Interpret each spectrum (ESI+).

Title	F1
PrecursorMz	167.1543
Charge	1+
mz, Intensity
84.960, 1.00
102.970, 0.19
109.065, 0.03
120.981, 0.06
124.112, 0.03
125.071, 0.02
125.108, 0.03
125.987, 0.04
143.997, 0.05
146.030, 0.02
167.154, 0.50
Best ion formula, uncertain: C10H19N2+. This spectrum alone may not be enough to confirm it. Much of the strong signal is not assigned to this ion. Retention time: 3.2 min.

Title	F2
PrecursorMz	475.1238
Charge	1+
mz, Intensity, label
86.097, 0.03, 
91.890, 0.02, 
95.086, 0.02, 
116.071, 0.04, 
120.081, 0.07, 
126.022, 0.03, 
271.038, 0.02, 
271.060, 1.00, C15H11O5+
272.064, 0.16, 
299.092, 0.29, C17H15O5+
300.094, 0.07, 
333.221, 0.02, 
351.232, 0.02, 
Ion C23H23O11+, likely [M+H]+ of C23H22O11; structure open. Retention time: 3.2 min.
Candidates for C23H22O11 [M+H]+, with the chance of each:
- CCOc1ccc(-c2cc(=O)c3c(O)cc(OC4OC(C(=O)O)C(O)C(O)C4O)cc3o2)cc1 (in silico), p=9%
- CCOc1cc(O)c2c(=O)cc(-c3ccc(OC4OC(C(=O)O)C(O)C(O)C4O)cc3)oc2c1 (in silico), p=8%
- other, p=83%

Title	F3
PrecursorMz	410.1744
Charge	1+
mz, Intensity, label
54.053, 0.06, 
68.899, 0.07, 
72.081, 0.12, C4H10N+
81.070, 0.08, C6H9+
84.081, 0.65, C5H10N+
86.097, 0.16, C5H12N+
91.889, 0.13, 
97.101, 0.07, C7H13+
107.086, 0.09, C8H11+
120.081, 0.12, C8H10N+
126.092, 0.11, C7H12NO+
145.029, 0.19, C9H5O2+
146.060, 0.08, C9H8NO+
147.044, 0.37, C9H7O2+
177.055, 1.00, C10H9O3+
193.877, 0.09, 
218.118, 0.16, C13H16NO2+
234.149, 0.08, C14H20NO2+
235.144, 0.40, C13H19N2O2+
257.129, 0.09, C15H17N2O2+
265.155, 0.23, C14H21N2O3+
274.155, 0.17, C15H20N3O2+
277.137, 0.15, C15H21N2OS+
277.216, 0.10, C16H27N3O+•
288.171, 0.12, C16H22N3O2+
294.164, 0.11, C15H24N3OS+
306.075, 0.07, 
322.158, 0.17, C16H24N3O2S+ (C3H4O3 lost)
330.718, 0.07, 
331.082, 0.13, 
334.176, 0.13, C17H24N3O4+ (C2H4OS lost)
336.174, 0.26, C17H26N3O2S+ (C2H2O3 lost)
362.171, 0.21, C18H24N3O5+ (CH4S lost)
364.168, 0.18, C18H26N3O3S+ (CH2O2 lost)
372.435, 0.08, 
382.181, 0.11, C18H28N3O4S+ (CO lost)
Ion C19H28N3O5S+, likely [M+H]+ of C19H27N3O5S; structure open. Retention time: 3.2 min.

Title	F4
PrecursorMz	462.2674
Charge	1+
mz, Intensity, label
81.070, 0.10, C6H9+
85.065, 0.06, C5H9O+
93.070, 0.06, C7H9+
95.086, 0.08, C7H11+
105.070, 0.09, C8H9+
107.086, 0.08, C8H11+
119.086, 0.10, C9H11+
121.101, 0.09, C9H13+
126.022, 1.00, C2H8NO3S+
131.086, 0.09, C10H11+
133.102, 0.13, C10H13+
135.117, 0.06, C10H15+
143.086, 0.06, C11H11+
145.101, 0.12, C11H13+
147.117, 0.18, C11H15+
149.133, 0.06, C11H17+
157.101, 0.06, C12H13+
159.117, 0.36, C12H15+
161.132, 0.33, C12H17+
173.133, 0.12, C13H17+
175.112, 0.06, C12H15O+
175.148, 0.12, C13H19+
185.133, 0.12, C14H17+
189.128, 0.08, C13H17O+
199.149, 0.22, C15H19+
208.064, 0.22, C7H14NO4S+
209.133, 0.08, C16H17+
213.164, 0.18, C16H21+
223.148, 0.07, C17H19+
227.143, 0.06, C16H19O+
227.179, 0.08, C17H23+
319.242, 0.21, C24H31+
320.246, 0.06, 
337.253, 0.30, C24H33O+
338.256, 0.08, 
462.267, 0.24, C26H40NO4S+ (precursor)
Best ion formula, uncertain: C26H40NO4S+. Possibly formed in the source. Retention time: 3.3 min.

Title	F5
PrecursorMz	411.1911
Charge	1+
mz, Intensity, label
72.081, 0.04, C4H10N+
89.107, 0.03, 
145.029, 0.25, C9H5O2+
147.044, 0.38, C9H7O2+ coumaroyl acylium
148.047, 0.03, 
177.055, 1.00, C10H9O3+ feruloyl acylium
178.058, 0.11, 
218.118, 0.06, C13H16NO2+ from *CCCCNC(=O)C=Cc1ccc(O)cc1
235.144, 0.28, C13H19N2O2+ from *NCCCCNC(=O)C=Cc1ccc(O)cc1
236.148, 0.04, 
248.128, 0.03, 
261.124, 0.02, 
265.155, 0.21, C14H21N2O3+
266.158, 0.03, 
411.192, 0.02, C23H27N2O5+ (precursor)
[M+H]+ of C23H26N2O5, probably COc1cc(C=CC(=O)NCCCCNC(=O)C=Cc2ccc(O)cc2)ccc1O. Likely class: Cinnamic acids and derivatives. Retention time: 3.4 min.
Candidates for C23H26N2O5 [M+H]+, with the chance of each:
- COc1cc(C=CC(=O)NCCCCNC(=O)C=Cc2ccc(O)cc2)ccc1O, p=72%
- Coumaroyl feruloylputrescine, COc1cc(C=CC(=O)N(CCCCN)C(=O)C=Cc2ccc(O)cc2)ccc1O, p=4%
- other, p=24%

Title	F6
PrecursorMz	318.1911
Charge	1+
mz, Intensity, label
55.055, 0.14, C4H7+
57.034, 0.08, C3H5O+
59.050, 0.13, C3H7O+
69.034, 0.06, C4H5O+
69.070, 0.15, C5H9+
81.070, 0.06, C6H9+
85.065, 0.09, C5H9O+
86.096, 0.07, 
93.070, 0.06, C7H9+
95.049, 0.06, C6H7O+
95.086, 0.22, C7H11+
97.065, 1.00, C6H9O+
99.044, 0.98, C5H7O2+
99.081, 0.52, C6H11O+
101.060, 0.80, C5H9O2+
109.065, 0.23, C7H9O+
109.101, 0.17, C8H13+
111.044, 0.09, C6H7O2+
111.081, 0.11, C7H11O+
113.060, 0.10, C6H9O2+
115.076, 0.57, C6H11O2+
121.101, 0.09, C9H13+
123.081, 0.31, C8H11O+
125.060, 0.09, C7H9O2+
127.076, 0.14, C7H11O2+
137.097, 0.18, C9H13O+
139.075, 0.08, C8H11O2+
139.112, 0.06, C9H15O+
141.091, 0.06, C8H13O2+
155.107, 0.07, C9H15O2+
157.086, 0.21, C8H13O3+
167.107, 0.07, C10H15O2+
168.102, 0.09, C9H14NO2+
179.107, 0.07, 
195.102, 0.06, 
216.105, 0.06, 
Ion C15H28NO6+, likely [M+NH4]+ of C15H24O6; structure open. Retention time: 3.4 min.
Candidates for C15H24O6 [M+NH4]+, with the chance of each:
- CC=COC1C(C2COC(C)(C)O2)OC2OC(C)(C)OC21, p=11%
- other, p=89%

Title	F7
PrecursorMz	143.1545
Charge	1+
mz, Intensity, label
55.055, 0.02, 
58.066, 0.03, 
72.081, 0.20, C4H10N+ (C4H9N lost)
84.960, 0.29, 
85.065, 0.03, 
85.076, 0.10, C4H9N2+ (C4H10 lost)
86.096, 0.03, 
98.060, 0.03, 
98.097, 0.06, C6H12N+ (C2H7N lost)
100.112, 0.68, C6H14N+ (C2H5N lost)
101.071, 0.02, 
101.116, 0.03, 
102.970, 0.05, 
103.956, 0.02, 
113.108, 0.04, C6H13N2+ (C2H6 lost)
114.115, 1.00, 
115.119, 0.07, 
120.024, 0.10, 
121.966, 0.09, 
143.155, 0.18, C8H19N2+ (precursor)
Ion C8H19N2+, likely [M+H]+ of C8H18N2; structure open. Retention time: 3.4 min.

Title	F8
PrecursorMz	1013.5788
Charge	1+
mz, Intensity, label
51.980, 0.05, 
54.015, 0.04, 
64.070, 0.05, 
95.086, 0.07, C7H11+
100.055, 0.05, 
126.022, 1.00, C2H8NO3S+
147.094, 0.07, C6H15N2S+
147.117, 0.09, C11H15+
157.979, 0.06, 
159.117, 0.15, C12H15+
161.133, 0.08, C12H17+
163.112, 0.07, C11H15O+
187.915, 0.05, 
208.065, 0.06, 
223.148, 0.07, 
267.802, 0.08, 
304.890, 0.06, C4HO12S2+
337.252, 0.12, 
355.243, 0.06, 
379.344, 0.07, 
457.493, 0.07, 
462.267, 0.12, C26H40NO4S+
480.277, 0.12, 
491.330, 0.08, 
741.727, 0.10, 
747.502, 0.08, 
810.201, 0.07, 
902.725, 0.08, 
Best ion formula, uncertain: C52H89N2O13S2+. Another ion of the same compound would help confirm this. Retention time: 3.4 min.

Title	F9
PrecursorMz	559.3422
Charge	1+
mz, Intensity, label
70.066, 0.06, C4H8N+
85.065, 0.05, C5H9O+
86.096, 0.12, C5H12N+
91.889, 0.29, 
92.891, 0.05, 
97.025, 0.05, 
104.039, 0.05, 
109.102, 0.06, C8H13+
116.071, 0.10, C5H10NO2+
119.086, 0.09, C9H11+
120.014, 0.05, 
120.081, 0.06, C8H10N+
126.022, 1.00, C2H8NO3S+
147.117, 0.07, C11H15+
154.958, 0.05, 
159.117, 0.07, C12H15+
161.133, 0.11, C12H17+
190.123, 0.12, C12H16NO+
197.239, 0.07, 
208.075, 0.07, C14H10NO+
242.745, 0.06, 
335.074, 0.06, 
353.247, 0.09, C16H37N2O4S+
480.277, 0.09, C26H42NO5S+ (C2H9NO2 lost)
529.000, 0.06, 
Ion C28H51N2O7S+, likely [M+NH4]+ of C28H47NO7S; structure open. Likely class: Steroids and steroid derivatives. Retention time: 3.4 min.
Candidates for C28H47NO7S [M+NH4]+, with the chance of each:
- CC(=O)OC1CCC2(C)C(C1)CC(O)C1C2CCC2(C)C(C(C)CCC(=O)NCCS(=O)(=O)O)CCC12, p=43%
- other, p=57%

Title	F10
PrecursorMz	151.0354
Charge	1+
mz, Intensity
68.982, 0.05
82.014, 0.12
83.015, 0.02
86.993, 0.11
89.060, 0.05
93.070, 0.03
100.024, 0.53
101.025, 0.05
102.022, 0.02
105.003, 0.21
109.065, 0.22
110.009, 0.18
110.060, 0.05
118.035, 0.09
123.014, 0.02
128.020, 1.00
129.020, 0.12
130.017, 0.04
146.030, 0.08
Reads as magnesium adduct ion (MgC5H7N2O2+). Retention time: 3.5 min.

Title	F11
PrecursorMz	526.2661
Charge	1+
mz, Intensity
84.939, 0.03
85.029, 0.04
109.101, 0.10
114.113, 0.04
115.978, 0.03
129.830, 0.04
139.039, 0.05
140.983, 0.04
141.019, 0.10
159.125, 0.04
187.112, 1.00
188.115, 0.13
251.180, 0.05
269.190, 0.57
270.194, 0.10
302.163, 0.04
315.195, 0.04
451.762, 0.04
By mass alone: 141.019 C6H5O4+, 139.039 C7H7O3+, 109.101 C8H13+. Retention time: 3.5 min.

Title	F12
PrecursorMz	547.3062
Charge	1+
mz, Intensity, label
56.902, 0.04, 
62.047, 0.04, 
70.065, 0.06, C4H8N+
81.070, 0.07, C6H9+
91.054, 0.05, C7H7+
91.890, 0.21, 
93.070, 0.07, C7H9+
95.086, 0.09, C7H11+
97.065, 0.05, C6H9O+
107.086, 0.09, C8H11+
116.071, 0.09, C5H10NO2+
121.102, 0.06, C9H13+
126.022, 1.00, C2H8NO3S+
131.086, 0.08, C10H11+
135.117, 0.08, C10H15+
159.117, 0.07, C12H15+
165.836, 0.05, 
208.064, 0.15, C7H14NO4S+
209.108, 0.06, C14H13N2+
271.206, 0.06, C19H27O+
273.849, 0.05, 
305.227, 0.10, 
316.863, 0.05, 
351.232, 0.06, 
387.253, 0.64, C24H35O4+
388.256, 0.24, 
476.245, 0.11, C26H38NO5S+ (H9NO3 lost)
477.248, 0.07, 
494.257, 0.11, C26H40NO6S+ (2 H2O + NH3 lost)
512.269, 0.25, C26H42NO7S+ (H2O + NH3 lost)
513.271, 0.10, 
516.827, 0.06, 
Ion C26H47N2O8S+, likely [M+NH4]+ of C26H43NO8S; structure open. A better scan would help confirm this. Retention time: 3.5 min.

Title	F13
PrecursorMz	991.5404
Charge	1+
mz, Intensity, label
80.918, 0.06, 
81.927, 0.05, 
91.890, 0.23, 
107.873, 0.05, 
108.012, 0.07, C2H6NO2S+
126.022, 1.00, C2H8NO3S+
335.237, 0.20, 
347.083, 0.06, 
458.142, 0.07, C27H24NO4S+
496.273, 0.08, 
512.820, 0.07, 
535.020, 0.07, 
Best ion formula, uncertain: C52H83N2O12S2+. Likely class: Steroids and steroid derivatives. Another ion of the same compound would help confirm this. Retention time: 3.5 min.

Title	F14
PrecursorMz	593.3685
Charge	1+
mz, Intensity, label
67.055, 0.05, C5H7+
85.029, 0.14, C4H5O2+
85.065, 0.04, C5H9O+
95.049, 0.06, C6H7O+
97.028, 0.04, 
113.060, 0.04, C6H9O2+
121.101, 0.11, C9H13+
133.101, 0.11, C10H13+
145.101, 0.05, C11H13+
147.117, 0.11, C11H15+
148.004, 0.14, 
156.033, 0.05, 
157.101, 0.11, C12H13+
159.117, 0.08, C12H15+
171.117, 0.05, C13H15+
173.133, 0.05, C13H17+
175.112, 0.05, C12H15O+
178.096, 0.04, 
197.132, 0.04, C15H17+
253.195, 0.51, C19H25+
254.199, 0.10, 
257.036, 0.04, 
271.206, 1.00, C19H27O+
272.209, 0.24, 
316.073, 0.04, 
355.022, 0.05, 
355.263, 0.13, C24H35O2+
413.305, 0.30, C27H41O3+
413.736, 0.05, 
414.309, 0.08, 
431.316, 0.20, C27H43O4+
432.320, 0.07, 
481.363, 0.04, 
507.948, 0.04, 
523.530, 0.05, 
529.514, 0.04, 
The ion is C33H53O9+. A better scan would help confirm this. Retention time: 3.5 min.

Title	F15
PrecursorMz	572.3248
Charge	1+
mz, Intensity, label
74.097, 0.07, C4H12N+
81.070, 0.09, C6H9+
93.070, 0.07, C7H9+
95.086, 0.13, C7H11+
105.070, 0.08, C8H9+
107.086, 0.06, C8H11+
111.044, 0.06, C6H7O2+
116.071, 0.07, C5H10NO2+
121.102, 0.08, C9H13+
126.022, 1.00, C2H8NO3S+
131.086, 0.08, C10H11+
133.102, 0.07, C10H13+
145.101, 0.11, C11H13+
152.071, 0.07, C8H10NO2+
157.101, 0.06, C12H13+
159.117, 0.22, C12H15+
161.133, 0.10, C12H17+
173.133, 0.07, C13H17+
185.133, 0.14, C14H17+
197.133, 0.06, C15H17+
225.164, 0.06, C17H21+
236.059, 0.39, C8H14NO5S+
239.179, 0.06, C18H23+
253.196, 0.10, C19H25+
263.139, 0.06, 
265.154, 0.12, 
293.149, 0.07, 
319.242, 0.19, 
320.245, 0.07, 
365.284, 0.17, C26H37O+
375.269, 0.09, C27H35O+
387.138, 0.05, 
393.279, 0.09, C27H37O2+
411.291, 0.13, C27H39O3+
500.283, 0.12, C29H42NO4S+ (H8O4 lost)
518.292, 0.07, C29H44NO5S+ (3 H2O lost)
Ion C29H50NO8S+, likely [M+H]+ of C29H49NO8S; structure open. Likely class: Steroids and steroid derivatives. Retention time: 3.5 min.

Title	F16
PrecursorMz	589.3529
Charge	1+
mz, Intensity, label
63.884, 0.04, 
74.097, 1.00, C4H12N+
74.937, 0.04, 
75.887, 0.04, 
81.070, 0.07, C6H9+
86.096, 0.07, C5H12N+
91.889, 0.08, 
116.968, 0.04, 
120.081, 0.10, C8H10N+
121.101, 0.06, C9H13+
126.022, 0.50, C2H8NO3S+
153.193, 0.05, 
159.117, 0.12, C12H15+
161.133, 0.07, C12H17+
173.133, 0.07, C13H17+
185.133, 0.08, C14H17+
193.876, 0.05, 
195.174, 0.04, C13H23O+
199.149, 0.07, C15H19+
209.133, 0.06, 
217.159, 0.05, C15H21O+
236.058, 0.20, C8H14NO5S+
253.195, 0.05, C19H25+
260.759, 0.06, 
319.242, 0.17, 
340.154, 0.06, 
372.391, 0.06, 
411.288, 0.08, C19H43N2O5S+
500.280, 0.06, 
518.294, 0.05, C29H44NO5S+ (H9NO3 lost)
Best ion formula, uncertain: C29H53N2O8S+. Retention time: 3.5 min.

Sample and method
Source: Mus musculus
MS platform: Q Exactive
Study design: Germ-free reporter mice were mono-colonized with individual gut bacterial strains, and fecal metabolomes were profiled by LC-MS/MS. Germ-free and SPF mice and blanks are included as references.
Sample metadata: material: feces; treatment: mono-colonized with Klebsiella sp
Project: Mono-Colonized GF Reporter Mice
